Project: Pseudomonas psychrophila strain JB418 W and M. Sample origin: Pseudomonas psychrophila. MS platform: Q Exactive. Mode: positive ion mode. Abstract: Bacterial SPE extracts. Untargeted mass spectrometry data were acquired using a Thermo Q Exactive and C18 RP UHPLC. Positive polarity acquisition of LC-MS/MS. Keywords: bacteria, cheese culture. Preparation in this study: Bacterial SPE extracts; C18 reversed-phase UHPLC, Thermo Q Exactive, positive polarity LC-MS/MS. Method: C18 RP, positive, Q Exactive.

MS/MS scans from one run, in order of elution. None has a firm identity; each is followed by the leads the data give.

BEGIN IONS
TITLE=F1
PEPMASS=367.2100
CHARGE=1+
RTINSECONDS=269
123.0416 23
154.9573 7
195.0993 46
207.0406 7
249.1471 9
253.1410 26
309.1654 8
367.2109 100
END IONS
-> Best ion formula, uncertain: C18H32NaO6+.
Peak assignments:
  m/z 367.2109 C18H32NaO6+ precursor
  m/z 253.1410 C12H22NaO4+
  m/z 249.1471 C13H22NaO3+
  m/z 195.0993 C9H16NaO3+
  m/z 123.0416 C5H8NaO2+

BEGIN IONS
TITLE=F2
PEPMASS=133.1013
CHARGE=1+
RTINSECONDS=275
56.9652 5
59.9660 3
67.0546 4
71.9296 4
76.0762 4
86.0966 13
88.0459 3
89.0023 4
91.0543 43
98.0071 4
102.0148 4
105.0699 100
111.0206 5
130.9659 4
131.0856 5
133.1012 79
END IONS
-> Losses from the precursor: C2H4 to 105.0699, C3H6 to 91.0543. Small ions: 131.0856 C10H11+, 105.0699 C8H9+, 91.0543 C7H7+.

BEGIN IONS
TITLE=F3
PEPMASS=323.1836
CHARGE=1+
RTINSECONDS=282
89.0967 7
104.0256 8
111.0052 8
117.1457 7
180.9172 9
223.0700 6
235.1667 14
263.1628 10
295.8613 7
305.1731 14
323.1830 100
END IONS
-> Best ion formula, uncertain: C16H28NaO5+.
Peak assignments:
  m/z 323.1830 C16H28NaO5+ precursor
  m/z 305.1731 C16H26NaO4+
  m/z 263.1628 C14H24NaO3+
  m/z 235.1667 C13H24NaO2+
  m/z 111.0052 C3H4NaO3+
  m/z 104.0256 C7H4O+•
  m/z 89.0967 C5H13O+

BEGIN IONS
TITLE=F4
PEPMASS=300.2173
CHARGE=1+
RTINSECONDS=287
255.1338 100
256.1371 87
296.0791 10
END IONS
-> Best ion formula, uncertain: C16H30NO4+.

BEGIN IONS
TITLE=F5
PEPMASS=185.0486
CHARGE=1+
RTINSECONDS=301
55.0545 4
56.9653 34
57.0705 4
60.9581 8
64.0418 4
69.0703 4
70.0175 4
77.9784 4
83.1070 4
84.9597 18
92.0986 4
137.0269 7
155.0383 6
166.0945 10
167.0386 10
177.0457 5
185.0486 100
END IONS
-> Losses from the precursor: H2O to 167.0386, CH2O to 155.0383. Small ions: 69.0703 C5H9+, 55.0545 C4H7+.

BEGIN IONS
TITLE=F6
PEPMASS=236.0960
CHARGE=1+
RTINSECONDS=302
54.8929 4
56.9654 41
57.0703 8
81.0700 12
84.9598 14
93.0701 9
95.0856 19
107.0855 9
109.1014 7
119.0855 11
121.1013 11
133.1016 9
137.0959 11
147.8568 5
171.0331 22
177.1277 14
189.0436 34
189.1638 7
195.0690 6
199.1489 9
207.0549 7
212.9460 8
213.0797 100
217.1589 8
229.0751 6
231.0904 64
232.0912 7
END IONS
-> Likely calcium adduct ion: CaC11H18NO2+.

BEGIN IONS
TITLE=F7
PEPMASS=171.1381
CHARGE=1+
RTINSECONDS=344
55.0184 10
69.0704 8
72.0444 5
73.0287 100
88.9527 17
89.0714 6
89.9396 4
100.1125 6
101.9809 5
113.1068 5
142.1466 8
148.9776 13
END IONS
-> Likely the lipid FA 10:1 (C10H18O2, [M+H]+).
Peak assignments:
  m/z 73.0287 C3H5O2+
  m/z 69.0704 C5H9+
  m/z 55.0184 C3H3O+

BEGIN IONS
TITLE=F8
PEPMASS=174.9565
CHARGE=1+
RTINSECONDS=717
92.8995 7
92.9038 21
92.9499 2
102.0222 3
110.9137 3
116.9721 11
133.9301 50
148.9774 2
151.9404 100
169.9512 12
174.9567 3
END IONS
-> Reads as inorganic or metal-containing ion.

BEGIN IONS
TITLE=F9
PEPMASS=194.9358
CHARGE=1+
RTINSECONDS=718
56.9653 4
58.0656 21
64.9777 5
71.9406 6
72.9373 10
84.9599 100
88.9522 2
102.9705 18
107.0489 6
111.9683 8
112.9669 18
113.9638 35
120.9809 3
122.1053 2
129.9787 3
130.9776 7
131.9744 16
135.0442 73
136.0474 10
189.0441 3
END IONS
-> Reads as inorganic or metal-containing ion.
